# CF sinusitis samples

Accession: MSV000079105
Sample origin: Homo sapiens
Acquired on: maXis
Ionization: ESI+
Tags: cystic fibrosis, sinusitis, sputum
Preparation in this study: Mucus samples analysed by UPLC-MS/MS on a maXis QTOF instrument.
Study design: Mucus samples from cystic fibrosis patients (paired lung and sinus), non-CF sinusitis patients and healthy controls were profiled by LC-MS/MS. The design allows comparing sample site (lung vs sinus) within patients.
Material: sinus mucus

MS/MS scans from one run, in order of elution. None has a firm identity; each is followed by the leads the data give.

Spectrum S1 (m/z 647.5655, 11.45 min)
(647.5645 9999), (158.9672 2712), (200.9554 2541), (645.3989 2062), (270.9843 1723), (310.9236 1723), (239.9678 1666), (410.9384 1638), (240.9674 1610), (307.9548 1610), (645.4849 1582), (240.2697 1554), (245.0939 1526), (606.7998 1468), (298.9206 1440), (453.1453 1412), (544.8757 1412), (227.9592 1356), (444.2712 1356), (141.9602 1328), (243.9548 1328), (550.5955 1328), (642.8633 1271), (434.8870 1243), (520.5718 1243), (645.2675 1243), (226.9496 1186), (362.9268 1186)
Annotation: Reads as inorganic or metal-containing ion. Confidence 0.65.

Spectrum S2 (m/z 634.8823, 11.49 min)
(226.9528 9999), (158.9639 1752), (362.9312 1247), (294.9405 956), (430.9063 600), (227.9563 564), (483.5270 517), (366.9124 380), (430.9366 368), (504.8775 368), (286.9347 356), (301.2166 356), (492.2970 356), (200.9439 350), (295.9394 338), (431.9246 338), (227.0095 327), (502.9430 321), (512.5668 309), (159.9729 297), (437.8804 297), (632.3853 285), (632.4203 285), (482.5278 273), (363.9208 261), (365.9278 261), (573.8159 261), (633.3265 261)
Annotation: Reads as inorganic or metal-containing ion. Confidence 0.80.

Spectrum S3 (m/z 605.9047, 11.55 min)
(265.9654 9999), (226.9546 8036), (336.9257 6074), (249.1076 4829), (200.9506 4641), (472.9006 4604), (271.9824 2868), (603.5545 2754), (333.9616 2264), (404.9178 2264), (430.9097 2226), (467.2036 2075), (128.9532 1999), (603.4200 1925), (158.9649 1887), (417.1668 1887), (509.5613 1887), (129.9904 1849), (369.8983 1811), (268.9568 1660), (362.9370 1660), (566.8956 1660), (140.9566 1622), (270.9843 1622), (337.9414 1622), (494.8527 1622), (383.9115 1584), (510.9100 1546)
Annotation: Reads as inorganic or metal-containing ion. Confidence 0.65.

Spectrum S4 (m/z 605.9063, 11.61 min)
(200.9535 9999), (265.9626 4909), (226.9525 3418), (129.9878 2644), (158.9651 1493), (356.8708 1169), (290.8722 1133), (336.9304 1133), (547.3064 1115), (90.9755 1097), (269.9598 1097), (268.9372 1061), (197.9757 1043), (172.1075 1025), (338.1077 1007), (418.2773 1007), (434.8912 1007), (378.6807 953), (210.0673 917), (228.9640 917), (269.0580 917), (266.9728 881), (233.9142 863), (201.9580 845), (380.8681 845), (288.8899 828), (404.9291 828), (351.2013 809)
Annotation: Reads as inorganic or metal-containing ion. Confidence 0.65.

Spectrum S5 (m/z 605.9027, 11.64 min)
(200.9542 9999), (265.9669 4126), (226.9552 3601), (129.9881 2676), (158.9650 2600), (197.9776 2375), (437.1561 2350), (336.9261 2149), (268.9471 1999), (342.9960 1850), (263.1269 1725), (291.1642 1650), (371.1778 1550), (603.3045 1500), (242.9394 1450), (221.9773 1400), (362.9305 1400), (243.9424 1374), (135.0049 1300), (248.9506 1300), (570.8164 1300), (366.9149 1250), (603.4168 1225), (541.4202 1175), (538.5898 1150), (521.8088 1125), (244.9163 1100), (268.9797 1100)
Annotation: Reads as inorganic or metal-containing ion. Confidence 0.65.

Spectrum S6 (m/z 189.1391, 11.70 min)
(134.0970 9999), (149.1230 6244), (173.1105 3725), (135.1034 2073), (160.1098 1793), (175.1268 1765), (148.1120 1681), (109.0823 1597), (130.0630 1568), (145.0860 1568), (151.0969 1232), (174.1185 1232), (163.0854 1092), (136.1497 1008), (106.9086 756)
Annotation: Ion formula C12H17N2+; adduct and structure open. A better scan would help confirm this. Some main peaks are unassigned, so the spectrum may be mixed.

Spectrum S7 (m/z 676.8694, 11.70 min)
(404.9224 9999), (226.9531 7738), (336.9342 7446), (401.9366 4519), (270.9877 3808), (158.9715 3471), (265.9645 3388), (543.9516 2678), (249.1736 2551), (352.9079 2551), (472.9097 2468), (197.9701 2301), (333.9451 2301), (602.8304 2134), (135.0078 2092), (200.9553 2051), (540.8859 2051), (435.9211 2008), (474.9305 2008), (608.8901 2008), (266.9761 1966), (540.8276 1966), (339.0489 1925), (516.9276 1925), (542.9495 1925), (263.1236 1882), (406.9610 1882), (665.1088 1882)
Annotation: Reads as inorganic or metal-containing ion. Confidence 0.65.

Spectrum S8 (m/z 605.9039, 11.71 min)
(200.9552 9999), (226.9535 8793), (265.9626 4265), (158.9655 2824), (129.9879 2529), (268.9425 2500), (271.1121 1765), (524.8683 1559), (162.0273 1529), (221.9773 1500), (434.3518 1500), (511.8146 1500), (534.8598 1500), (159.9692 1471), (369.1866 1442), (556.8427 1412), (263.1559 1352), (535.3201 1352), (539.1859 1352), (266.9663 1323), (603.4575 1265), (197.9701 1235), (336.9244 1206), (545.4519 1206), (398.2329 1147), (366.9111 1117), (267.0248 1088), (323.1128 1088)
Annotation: Reads as inorganic or metal-containing ion. Confidence 0.65.

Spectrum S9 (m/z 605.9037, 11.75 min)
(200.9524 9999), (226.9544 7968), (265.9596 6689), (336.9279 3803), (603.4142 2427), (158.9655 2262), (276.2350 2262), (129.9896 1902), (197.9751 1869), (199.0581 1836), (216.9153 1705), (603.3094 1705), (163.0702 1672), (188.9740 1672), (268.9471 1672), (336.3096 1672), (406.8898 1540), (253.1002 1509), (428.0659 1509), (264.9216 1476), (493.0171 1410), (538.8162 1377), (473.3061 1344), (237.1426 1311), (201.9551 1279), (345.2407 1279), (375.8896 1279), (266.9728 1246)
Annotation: Reads as inorganic or metal-containing ion. Confidence 0.65.

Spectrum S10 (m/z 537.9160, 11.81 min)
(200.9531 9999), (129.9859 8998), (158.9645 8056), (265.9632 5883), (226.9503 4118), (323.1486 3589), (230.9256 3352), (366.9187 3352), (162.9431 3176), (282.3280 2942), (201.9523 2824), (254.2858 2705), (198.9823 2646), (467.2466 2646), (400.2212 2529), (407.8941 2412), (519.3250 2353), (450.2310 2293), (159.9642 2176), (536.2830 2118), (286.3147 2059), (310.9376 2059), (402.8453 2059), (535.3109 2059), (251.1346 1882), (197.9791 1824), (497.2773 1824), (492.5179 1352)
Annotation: Reads as inorganic or metal-containing ion. Confidence 0.65.

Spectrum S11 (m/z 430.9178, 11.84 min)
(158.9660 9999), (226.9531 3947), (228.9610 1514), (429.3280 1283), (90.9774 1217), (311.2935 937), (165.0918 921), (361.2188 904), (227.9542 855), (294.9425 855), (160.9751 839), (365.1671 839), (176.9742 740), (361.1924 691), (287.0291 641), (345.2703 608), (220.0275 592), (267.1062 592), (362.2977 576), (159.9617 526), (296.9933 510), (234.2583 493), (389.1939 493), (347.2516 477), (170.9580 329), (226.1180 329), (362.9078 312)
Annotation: Reads as inorganic or metal-containing ion. Confidence 0.80.

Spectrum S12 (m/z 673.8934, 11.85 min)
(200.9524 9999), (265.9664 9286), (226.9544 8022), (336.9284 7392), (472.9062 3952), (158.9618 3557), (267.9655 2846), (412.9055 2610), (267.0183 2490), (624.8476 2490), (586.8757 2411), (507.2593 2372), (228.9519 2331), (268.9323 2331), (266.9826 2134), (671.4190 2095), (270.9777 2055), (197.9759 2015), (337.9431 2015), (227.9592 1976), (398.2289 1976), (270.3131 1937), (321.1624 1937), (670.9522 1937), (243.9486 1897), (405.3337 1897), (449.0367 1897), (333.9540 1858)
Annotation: Reads as inorganic or metal-containing ion. Confidence 0.65.

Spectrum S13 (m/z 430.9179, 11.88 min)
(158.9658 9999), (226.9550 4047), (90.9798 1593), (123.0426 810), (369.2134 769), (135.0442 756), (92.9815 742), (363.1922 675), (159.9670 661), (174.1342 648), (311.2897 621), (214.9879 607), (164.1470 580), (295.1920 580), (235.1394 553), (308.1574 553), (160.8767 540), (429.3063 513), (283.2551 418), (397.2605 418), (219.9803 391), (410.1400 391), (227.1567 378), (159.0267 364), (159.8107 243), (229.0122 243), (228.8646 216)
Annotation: Reads as inorganic or metal-containing ion. Confidence 0.80.

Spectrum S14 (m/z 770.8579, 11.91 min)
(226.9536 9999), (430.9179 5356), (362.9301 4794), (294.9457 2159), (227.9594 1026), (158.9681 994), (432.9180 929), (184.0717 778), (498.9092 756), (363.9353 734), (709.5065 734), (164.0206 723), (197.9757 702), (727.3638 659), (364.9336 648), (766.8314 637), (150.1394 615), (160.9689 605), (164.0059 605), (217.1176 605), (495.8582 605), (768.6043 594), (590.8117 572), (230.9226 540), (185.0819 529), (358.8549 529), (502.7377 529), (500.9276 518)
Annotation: Likely salt cluster ion: C11H7O18F6Na10+. A better scan would help confirm this. Confidence 0.88.

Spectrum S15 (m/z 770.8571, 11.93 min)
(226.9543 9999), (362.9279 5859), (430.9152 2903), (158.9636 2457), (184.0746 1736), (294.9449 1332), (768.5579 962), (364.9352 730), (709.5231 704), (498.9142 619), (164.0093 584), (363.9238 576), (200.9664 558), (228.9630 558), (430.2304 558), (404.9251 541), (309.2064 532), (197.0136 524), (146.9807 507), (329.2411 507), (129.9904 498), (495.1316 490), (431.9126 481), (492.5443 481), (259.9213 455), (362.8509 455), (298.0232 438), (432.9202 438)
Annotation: Likely salt cluster ion: C11H7O18F6Na10+. A better scan would help confirm this. Confidence 0.88.

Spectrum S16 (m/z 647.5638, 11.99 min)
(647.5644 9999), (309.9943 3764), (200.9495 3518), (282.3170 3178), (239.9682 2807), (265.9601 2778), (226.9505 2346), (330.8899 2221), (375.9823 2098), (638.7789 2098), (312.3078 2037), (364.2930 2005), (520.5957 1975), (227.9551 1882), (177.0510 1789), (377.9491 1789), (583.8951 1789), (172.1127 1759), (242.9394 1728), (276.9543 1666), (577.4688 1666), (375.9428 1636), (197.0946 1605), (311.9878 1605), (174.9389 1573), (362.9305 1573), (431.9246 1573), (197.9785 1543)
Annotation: Reads as inorganic or metal-containing ion. Confidence 0.65.

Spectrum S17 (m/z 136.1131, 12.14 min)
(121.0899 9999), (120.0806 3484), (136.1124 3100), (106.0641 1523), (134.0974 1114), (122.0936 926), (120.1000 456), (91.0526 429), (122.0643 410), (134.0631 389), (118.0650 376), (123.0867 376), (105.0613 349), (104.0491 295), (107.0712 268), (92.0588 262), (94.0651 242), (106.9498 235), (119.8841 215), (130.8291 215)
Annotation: Tentative composition C9H14N+. This spectrum alone may not be enough to confirm it. Confidence 0.84.
Peaks: m/z 120.0806 C8H10N+ (CH4 lost); m/z 121.0899 C8H11N+•; m/z 136.1124 precursor

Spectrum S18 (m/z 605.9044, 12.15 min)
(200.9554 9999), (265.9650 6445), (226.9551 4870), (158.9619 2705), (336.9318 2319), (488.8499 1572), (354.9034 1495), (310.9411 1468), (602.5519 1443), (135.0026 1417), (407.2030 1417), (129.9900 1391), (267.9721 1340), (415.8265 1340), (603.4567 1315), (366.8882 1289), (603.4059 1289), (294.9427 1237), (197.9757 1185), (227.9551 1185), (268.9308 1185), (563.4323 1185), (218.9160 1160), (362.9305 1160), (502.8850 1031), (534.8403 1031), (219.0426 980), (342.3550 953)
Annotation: Reads as inorganic or metal-containing ion. Confidence 0.65.

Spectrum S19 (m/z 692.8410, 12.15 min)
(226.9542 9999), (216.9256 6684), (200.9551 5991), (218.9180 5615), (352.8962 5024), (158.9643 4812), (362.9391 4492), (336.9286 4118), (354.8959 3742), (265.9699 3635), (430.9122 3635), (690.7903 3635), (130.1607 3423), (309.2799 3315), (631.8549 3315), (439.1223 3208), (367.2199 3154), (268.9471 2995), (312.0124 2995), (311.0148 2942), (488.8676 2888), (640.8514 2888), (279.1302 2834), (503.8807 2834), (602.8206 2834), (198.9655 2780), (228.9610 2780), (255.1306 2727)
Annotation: Reads as inorganic or metal-containing ion. Confidence 0.65.
